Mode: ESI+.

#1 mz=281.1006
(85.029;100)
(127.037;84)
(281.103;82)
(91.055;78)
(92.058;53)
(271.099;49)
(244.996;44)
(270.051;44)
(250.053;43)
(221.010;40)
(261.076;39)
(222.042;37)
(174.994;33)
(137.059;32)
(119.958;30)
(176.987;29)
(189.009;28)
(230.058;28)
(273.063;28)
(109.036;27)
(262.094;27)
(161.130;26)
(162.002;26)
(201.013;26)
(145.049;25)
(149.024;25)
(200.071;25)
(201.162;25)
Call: By mass alone: 91.055 C7H7+, 85.029 C4H5O2+. Possible markers: 91.055 (benzyl or tropylium). Retention time: 2.1 min.

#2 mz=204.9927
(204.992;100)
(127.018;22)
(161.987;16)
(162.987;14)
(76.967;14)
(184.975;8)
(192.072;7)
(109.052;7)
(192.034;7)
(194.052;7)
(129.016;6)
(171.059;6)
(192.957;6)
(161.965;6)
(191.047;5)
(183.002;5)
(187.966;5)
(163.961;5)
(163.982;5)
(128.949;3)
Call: [M+H]+ of C7H6Cl2N2O; best candidate, uncertain: NC(=O)Nc1ccc(Cl)c(Cl)c1. Retention time: 3.6 min.

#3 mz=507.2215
(242.118;100) [C15H16NO2+]
(188.071;60) [C11H10NO2+]
(183.114;32)
(260.116;31)
(210.093;23)
(131.047;17)
(189.100;16)
(205.081;16) [C7H13N2O5+]
(138.114;15)
(324.159;14) [C20H22NO3+]
(213.081;14)
(466.495;14)
(457.168;13)
(345.159;13)
(504.221;13)
(127.038;12) [C6H7O3+]
(165.073;12)
(505.184;12)
(224.050;11)
(505.239;11)
(165.101;11) [C9H13N2O+]
(283.059;11)
(499.119;11)
(163.058;11)
(504.032;11)
(301.892;10)
(339.157;10) [C16H23N2O6+]
(431.423;10)
Call: Best ion formula, uncertain: C21H35N2O12+. A better scan would help confirm this. Retention time: 2.4 min.

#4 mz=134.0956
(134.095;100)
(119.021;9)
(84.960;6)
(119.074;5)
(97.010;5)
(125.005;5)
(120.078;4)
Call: Best ion formula, uncertain: C9H12N+. Retention time: 0.8 min.

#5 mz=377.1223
(377.123;100) [C19H21O8+ (precursor)]
(359.112;81) [C19H19O7+ (H2O lost)]
(331.082;64) [C17H15O7+ (C2H6O lost)]
(301.068;30) [C16H13O6+ (C3H8O2 lost)]
(329.103;26) [C18H17O6+ (CH4O2 lost)]
(165.020;24)
(347.107;22)
(213.054;18) [C13H9O3+]
(283.095;18) [C17H15O4+ (C2H6O4 lost)]
(219.099;16) [C13H15O3+]
(360.122;15)
(191.064;15)
(211.080;15) [C7H15O7+]
(314.071;15)
(315.078;15)
(205.087;14) [C12H13O3+]
(201.092;14) [C13H13O2+]
(255.106;13)
(259.108;13)
(175.083;13)
(301.107;13) [C17H17O5+ (C2H4O3 lost)]
(341.099;13) [C19H17O6+ (2 H2O lost)]
(239.060;12)
(371.955;12)
(141.018;11) [C6H5O4+]
(229.091;11)
(195.083;11)
(330.100;11)
Call: Best ion formula, uncertain: C19H21O8+. Retention time: 2.2 min.

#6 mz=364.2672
(346.256;100) [C18H36NO5+ (H2O lost)]
(364.270;32) [C18H38NO6+ (precursor)]
(347.266;24)
(310.231;12)
(328.247;11) [C18H34NO4+ (2 H2O lost)]
(244.060;8)
(127.045;7)
(112.041;7)
(121.063;7)
(222.088;6)
(138.089;6)
(214.143;6)
(219.769;6)
(230.183;6)
(249.076;6)
(117.091;5) [C6H13O2+]
(284.214;5)
(299.037;5)
(93.069;5) [C7H9+]
(120.079;5)
(297.133;5)
(81.070;5) [C6H9+]
(322.086;5)
(203.006;5)
(259.004;5)
(320.120;5)
(326.229;5)
(103.036;5)
Call: C18H38NO6+; most likely C18H37NO6 as [M+H]+. No structure assigned. A better scan would help confirm this. Retention time: 1.7 min.
Structure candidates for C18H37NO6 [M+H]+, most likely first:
  OCCCC(O)CCCCCCCCC(O)C1NC(CO)C(O)C1O, p=10%
  OCCCC(O)C(O)CCCCCCCCC1NC(CO)C(O)C1O, p=4%
  OCCCCC(O)CCCCCCCC(O)C1NC(CO)C(O)C1O (in silico), p=4%
  not listed, p=82%

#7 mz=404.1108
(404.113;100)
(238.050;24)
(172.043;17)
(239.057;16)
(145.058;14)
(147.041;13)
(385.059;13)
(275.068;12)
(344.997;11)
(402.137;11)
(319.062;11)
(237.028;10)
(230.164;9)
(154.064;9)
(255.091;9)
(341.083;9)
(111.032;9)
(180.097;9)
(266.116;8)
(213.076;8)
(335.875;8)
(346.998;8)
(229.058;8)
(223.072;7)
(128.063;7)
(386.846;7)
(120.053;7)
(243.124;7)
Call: Mass differences fit C5H7NO3 to 275.068. Ranked ion formulas (unconfirmed): C15H22N3O8S+ 0.19. Retention time: 1.3 min.

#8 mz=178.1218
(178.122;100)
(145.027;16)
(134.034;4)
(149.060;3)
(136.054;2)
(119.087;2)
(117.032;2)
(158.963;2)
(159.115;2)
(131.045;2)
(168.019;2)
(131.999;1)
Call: Ion formula C11H16NO+; adduct and structure open. A better scan would help confirm this. Retention time: 1.4 min.

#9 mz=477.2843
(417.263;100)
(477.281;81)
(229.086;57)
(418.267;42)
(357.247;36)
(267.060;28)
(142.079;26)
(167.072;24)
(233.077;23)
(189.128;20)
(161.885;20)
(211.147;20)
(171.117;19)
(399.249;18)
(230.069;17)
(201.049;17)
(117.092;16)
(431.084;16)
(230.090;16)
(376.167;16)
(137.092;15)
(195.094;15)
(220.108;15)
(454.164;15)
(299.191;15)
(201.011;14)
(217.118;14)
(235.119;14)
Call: Best ion formula, uncertain: C27H41O7+. A better scan would help confirm this. Some main peaks are unassigned, so the spectrum may be mixed. Retention time: 3.8 min.

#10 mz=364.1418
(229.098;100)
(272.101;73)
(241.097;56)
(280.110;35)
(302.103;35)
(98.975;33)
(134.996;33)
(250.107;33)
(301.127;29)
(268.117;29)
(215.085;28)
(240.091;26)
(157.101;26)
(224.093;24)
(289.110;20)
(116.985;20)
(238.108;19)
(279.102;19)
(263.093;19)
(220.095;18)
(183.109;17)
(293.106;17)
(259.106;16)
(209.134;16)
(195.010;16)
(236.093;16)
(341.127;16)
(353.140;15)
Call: Mass differences fit C2H5NO2 to 289.110. By mass alone: 157.101 C12H13+. Retention time: 3.8 min.

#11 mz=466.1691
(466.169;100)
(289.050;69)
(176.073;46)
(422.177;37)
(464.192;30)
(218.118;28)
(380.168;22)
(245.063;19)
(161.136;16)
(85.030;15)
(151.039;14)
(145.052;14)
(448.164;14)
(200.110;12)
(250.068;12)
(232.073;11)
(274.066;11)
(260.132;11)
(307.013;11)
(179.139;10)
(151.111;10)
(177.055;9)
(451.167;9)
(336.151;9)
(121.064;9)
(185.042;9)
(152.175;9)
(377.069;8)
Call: Mass differences fit CO2 to 422.177, C3H2O3 to 380.168. Ranked ion formulas (unconfirmed): C26H28NO5S+ 0.09. Retention time: 1.8 min.

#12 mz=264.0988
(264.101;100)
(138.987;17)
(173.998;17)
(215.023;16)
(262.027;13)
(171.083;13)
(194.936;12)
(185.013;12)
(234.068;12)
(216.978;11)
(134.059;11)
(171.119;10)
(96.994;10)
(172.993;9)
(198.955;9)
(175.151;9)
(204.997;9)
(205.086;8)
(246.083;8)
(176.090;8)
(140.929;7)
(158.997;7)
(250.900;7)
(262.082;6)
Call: Ion formula C15H15NNaO2+; adduct and structure open. This ion alone may not settle the call. Some main peaks are unassigned, so the spectrum may be mixed. Retention time: 3.3 min.

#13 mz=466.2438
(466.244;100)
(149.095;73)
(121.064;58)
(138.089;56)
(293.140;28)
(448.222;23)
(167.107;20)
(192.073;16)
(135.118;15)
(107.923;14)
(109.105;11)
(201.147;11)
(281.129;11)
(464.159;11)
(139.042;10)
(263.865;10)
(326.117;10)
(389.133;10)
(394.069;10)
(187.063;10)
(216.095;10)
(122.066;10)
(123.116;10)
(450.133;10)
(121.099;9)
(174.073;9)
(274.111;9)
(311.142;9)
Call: Best ion formula, uncertain: C24H36NO8+. A better scan would help confirm this. Retention time: 2.2 min.

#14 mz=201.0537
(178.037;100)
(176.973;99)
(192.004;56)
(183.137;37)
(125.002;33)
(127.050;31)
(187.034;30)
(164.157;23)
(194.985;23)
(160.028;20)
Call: Best ion formula, uncertain: C12H9O3+. Possibly formed in the source. Retention time: 3.8 min.

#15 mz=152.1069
(134.096;100) [C9H12N+ (H2O lost)]
(152.106;25) [C9H14NO+ (precursor)]
(135.099;11)
(134.040;8)
(133.004;5)
(134.122;5)
(134.172;5)
(122.039;4)
(118.068;4)
(119.073;4)
(149.008;4)
(125.005;3)
(107.960;3)
(134.928;3)
Call: C9H14NO+; most likely C9H13NO as [M+H]+. No structure assigned. A better scan would help confirm this. Retention time: 0.8 min.

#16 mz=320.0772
(193.049;100) [C10H9O4+]
(302.062;59)
(215.059;14)
(320.077;13) [C15H14NO7+ (precursor)]
(230.080;10) [C13H12NO3+ (C2H2O4 lost)]
(278.044;9)
(288.069;8)
(194.051;7)
(145.051;7) [C6H9O4+]
(193.014;7) [C9H5O5+]
(303.063;6)
(187.060;6)
(291.014;6)
(231.082;5)
(282.988;5)
(133.025;5)
(218.988;5)
(188.987;5)
(205.020;5)
(260.068;5)
(303.023;5)
(303.005;5)
(276.091;4)
(178.028;4)
(97.026;4)
(259.094;4)
(260.010;4)
(129.058;4)
Call: C15H14NO7+; most likely C15H13NO7 as [M+H]+. No structure assigned. A better scan would help confirm this. Retention time: 1.7 min.

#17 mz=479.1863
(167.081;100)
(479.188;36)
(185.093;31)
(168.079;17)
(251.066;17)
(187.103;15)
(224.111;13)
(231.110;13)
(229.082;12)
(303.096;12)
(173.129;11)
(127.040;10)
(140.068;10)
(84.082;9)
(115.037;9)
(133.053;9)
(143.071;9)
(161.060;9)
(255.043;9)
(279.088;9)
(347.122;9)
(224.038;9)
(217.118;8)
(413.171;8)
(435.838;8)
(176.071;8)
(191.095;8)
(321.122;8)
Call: Best ion formula, uncertain: C22H32NaO10+. The call may need more than this one scan. Some main peaks are unassigned, so the spectrum may be mixed. Retention time: 2.4 min.

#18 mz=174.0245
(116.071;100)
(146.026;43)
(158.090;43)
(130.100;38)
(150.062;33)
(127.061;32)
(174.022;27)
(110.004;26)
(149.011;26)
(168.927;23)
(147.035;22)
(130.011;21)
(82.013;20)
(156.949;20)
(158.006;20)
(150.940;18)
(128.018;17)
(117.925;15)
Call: Mass differences fit CH2O2 to 128.018. Retention time: 0.3 min.

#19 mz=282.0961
(120.043;100) [C7H6NO+]
(282.096;40) [C13H16NO6+ (precursor)]
(264.082;23)
(138.053;15) [C7H8NO2+]
(173.004;12)
(242.102;10)
(97.025;9)
(235.070;9)
(260.069;9)
(270.063;9)
(249.027;8)
(193.952;8)
(235.120;8)
(159.116;7)
(116.058;7)
(178.077;7)
(131.085;7) [C10H11+]
(175.063;7)
(151.010;6)
(280.107;6)
(158.079;6)
(167.062;6)
(248.821;6)
(260.042;6)
(142.080;6)
(170.008;6) [C6H4NO5+]
(187.086;6)
(223.127;6)
Call: Ion formula C13H16NO6+; adduct and structure open. A better scan would help confirm this. Retention time: 2.0 min.
Structure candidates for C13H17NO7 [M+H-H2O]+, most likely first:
  Nc1ccc(C(=O)OCC2OC(O)C(O)C(O)C2O)cc1 (in silico), p=10%
  anthraniloyl-O-glucose, Nc1ccccc1C(=O)OC1OC(CO)C(O)C(O)C1O, p=4%
  Nc1ccccc1C(=O)OCC1OC(O)C(O)C(O)C1O (in silico), p=3%
  Nc1ccc(C(=O)OCC(O)C(O)C(O)C(O)C=O)cc1 (in silico), p=3%
  not listed, p=80%

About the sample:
Species: Citrus sinensis
Instrument: maXis 4G
Preparation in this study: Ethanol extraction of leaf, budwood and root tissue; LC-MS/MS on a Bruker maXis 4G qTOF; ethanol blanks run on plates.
Run details: material: Roots; extract: ethanol; strain: Hamlin scion
Title: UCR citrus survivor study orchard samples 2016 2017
